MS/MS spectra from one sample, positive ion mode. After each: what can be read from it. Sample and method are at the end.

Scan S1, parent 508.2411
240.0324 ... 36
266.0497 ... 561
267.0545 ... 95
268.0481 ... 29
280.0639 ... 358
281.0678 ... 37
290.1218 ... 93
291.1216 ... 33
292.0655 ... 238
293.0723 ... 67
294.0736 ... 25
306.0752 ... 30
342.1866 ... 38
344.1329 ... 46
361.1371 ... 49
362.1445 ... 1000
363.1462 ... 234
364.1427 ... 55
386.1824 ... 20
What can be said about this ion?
Tentative formulas, best first: C26H38NO7S+ 0.14. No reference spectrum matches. RT 6.0 min.

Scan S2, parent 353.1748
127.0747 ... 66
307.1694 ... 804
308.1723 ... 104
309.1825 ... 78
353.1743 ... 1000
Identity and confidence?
Likely formula C20H26O4 ([M+Na]+, ion C20H26NaO4+). Confidence 0.79. RT 6.3 min.
Assigned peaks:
307.1694 C19H24NaO2+ (CH2O2 lost)
309.1825 C19H26NaO2+ (CO2 lost)
353.1743 precursor

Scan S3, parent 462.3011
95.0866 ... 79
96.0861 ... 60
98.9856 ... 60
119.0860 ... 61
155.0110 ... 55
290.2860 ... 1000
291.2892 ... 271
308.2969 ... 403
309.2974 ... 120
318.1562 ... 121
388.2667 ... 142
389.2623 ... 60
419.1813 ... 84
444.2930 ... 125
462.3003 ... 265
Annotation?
Probably LPE O-18:3, C23H44NO6P, as [M+H]+. Confidence 0.87. RT 6.6 min.
Assigned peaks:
95.0866 C7H11+
98.9856 H4O4P+
119.0860 C9H11+
155.0110 C3H8O5P+
290.2860 C20H36N+
308.2969 C20H38NO+
444.2930 C23H43NO5P+ (H2O lost)
462.3003 precursor

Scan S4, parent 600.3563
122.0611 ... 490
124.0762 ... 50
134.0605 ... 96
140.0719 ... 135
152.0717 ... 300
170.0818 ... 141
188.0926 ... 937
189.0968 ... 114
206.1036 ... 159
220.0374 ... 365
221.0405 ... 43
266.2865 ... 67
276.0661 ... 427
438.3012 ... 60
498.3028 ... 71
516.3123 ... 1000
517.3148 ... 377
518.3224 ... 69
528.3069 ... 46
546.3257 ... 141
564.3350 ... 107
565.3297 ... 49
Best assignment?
Neutral losses: 2 H2O to 564.3350, 3 H2O to 546.3257. Tentative formulas, best first: C34H50NO8+ 0.16. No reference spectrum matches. RT 6.6 min.

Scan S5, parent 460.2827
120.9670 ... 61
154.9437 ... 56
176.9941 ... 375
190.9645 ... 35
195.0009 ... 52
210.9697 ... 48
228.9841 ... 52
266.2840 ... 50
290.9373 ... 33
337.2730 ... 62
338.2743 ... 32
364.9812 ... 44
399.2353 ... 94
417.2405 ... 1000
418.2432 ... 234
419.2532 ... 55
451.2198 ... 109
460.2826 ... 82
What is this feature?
A weak lead: LPE O-16:1, C21H44NO6P, [M+Na]+. Confidence 0.53. RT 6.8 min.
Assigned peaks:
176.9941 C3H7NaO5P+
266.2840 C18H36N+
337.2730 C19H38NaO3+
417.2405 C19H39NaO6P+ (C2H5N lost)
419.2532 C19H41NaO6P+ (C2H3N lost)
460.2826 precursor

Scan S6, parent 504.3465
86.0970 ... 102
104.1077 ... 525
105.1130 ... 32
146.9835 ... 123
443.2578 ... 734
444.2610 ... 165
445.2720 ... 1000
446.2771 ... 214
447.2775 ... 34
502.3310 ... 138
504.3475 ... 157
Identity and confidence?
A weak lead: LPC O-16:0, C24H52NO6P, [M+Na]+. Confidence 0.62. RT 6.9 min.
Assigned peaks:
86.0970 C5H12N+
104.1077 C5H14NO+
146.9835 C2H5NaO4P+
445.2720 C21H43NaO6P+ (C3H9N lost)
504.3475 precursor

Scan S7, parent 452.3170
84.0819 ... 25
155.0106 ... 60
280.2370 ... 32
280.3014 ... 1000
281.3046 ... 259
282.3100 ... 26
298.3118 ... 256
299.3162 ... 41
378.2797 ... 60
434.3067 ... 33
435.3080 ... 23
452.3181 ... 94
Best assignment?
A weak lead: LPE O-17:1, C22H46NO6P, [M+H]+. Confidence 0.64. RT 7.1 min.
Assigned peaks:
155.0106 C3H8O5P+
280.3014 C19H38N+
298.3118 C19H40NO+
378.2797 C19H41NO4P+ (C3H6O2 lost)
452.3181 precursor

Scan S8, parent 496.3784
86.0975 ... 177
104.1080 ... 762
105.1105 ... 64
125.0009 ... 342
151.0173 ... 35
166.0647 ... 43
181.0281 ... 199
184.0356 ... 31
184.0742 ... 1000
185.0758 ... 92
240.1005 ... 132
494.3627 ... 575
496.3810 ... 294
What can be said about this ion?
Probably LPC O-17:0, C25H54NO6P, as [M+H]+. Confidence 0.76. RT 7.2 min.
Assigned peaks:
86.0975 C5H12N+
104.1080 C5H14NO+
125.0009 C2H6O4P+
184.0742 C5H15NO4P+
240.1005 C8H19NO5P+
496.3810 precursor

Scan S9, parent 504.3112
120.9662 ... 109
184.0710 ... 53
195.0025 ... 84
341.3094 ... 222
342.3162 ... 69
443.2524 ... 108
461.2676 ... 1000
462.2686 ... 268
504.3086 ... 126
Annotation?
A weak lead: LPE 18:0, C23H48NO7P, [M+Na]+. Confidence 0.65. RT 7.3 min.
Assigned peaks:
195.0025 C3H9NaO6P+
341.3094 C21H41O3+
443.2524 C21H41NaO6P+ (C2H7NO lost)
461.2676 C21H43NaO7P+ (C2H5N lost)
504.3086 precursor

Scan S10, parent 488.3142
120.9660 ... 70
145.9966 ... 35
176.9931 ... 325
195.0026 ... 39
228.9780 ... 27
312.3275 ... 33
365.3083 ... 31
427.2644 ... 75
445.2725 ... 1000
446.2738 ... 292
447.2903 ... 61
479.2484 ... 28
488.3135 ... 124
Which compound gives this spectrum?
Probably LPE O-18:1, C23H48NO6P, as [M+Na]+. Confidence 0.72. RT 7.4 min.
Assigned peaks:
176.9931 C3H7NaO5P+
445.2725 C21H43NaO6P+ (C2H5N lost)
488.3135 precursor

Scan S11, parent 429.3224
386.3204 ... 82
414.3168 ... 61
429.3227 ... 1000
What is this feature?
Composition C22H46NaO6+; not identified further. Another ion of the same compound would help confirm this. RT 7.5 min.

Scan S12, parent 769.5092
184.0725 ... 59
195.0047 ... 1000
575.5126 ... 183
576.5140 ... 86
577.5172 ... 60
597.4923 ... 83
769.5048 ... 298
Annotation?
Likely formula C40H75O10P ([M+Na]+, ion C40H75NaO10P+). Confidence 0.86. RT 8.8 min.

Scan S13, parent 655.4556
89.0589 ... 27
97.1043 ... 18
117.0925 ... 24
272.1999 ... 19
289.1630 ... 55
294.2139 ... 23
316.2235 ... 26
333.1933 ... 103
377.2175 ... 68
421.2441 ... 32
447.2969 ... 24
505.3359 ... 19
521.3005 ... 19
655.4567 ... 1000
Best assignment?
Low-mass fragments fit 117.0925 C6H13O2+, 89.0589 C4H9O2+. Often a marker: 89.0589 (polyethylene glycol unit); isomers are possible. No confident formula. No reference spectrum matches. RT 9.7 min.

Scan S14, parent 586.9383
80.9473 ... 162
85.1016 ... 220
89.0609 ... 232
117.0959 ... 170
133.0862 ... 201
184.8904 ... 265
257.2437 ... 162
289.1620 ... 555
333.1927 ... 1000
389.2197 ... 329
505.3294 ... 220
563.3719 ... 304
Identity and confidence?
Low-mass fragments fit 89.0609 C4H9O2+, 85.1016 C6H13+. Often a marker: 89.0609 (polyethylene glycol unit); isomers are possible. No confident formula. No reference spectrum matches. RT 9.8 min.

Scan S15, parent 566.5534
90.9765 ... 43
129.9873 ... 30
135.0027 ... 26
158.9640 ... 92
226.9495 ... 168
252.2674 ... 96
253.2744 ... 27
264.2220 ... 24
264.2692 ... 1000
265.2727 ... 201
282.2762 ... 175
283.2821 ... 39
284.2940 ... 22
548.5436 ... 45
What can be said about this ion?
Tentative formulas, best first: C36H72NO3+ 0.78. Top candidate: [M+H]+ of C36H71NO3. Under C36H72NO3+: main product ions: 548.5436 C36H70NO2+, 264.2692 C18H34N+. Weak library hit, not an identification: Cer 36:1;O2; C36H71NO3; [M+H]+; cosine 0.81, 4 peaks. RT 11.8 min.

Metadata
Source given for the study: food metagenome
Instrument: maXis
Preparation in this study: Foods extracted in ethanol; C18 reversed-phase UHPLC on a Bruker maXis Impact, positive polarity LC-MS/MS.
Dose: 10x dilution
Method: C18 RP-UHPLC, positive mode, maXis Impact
Extract: ethanol
Material: food
Project: FOOD Project - Plate 1
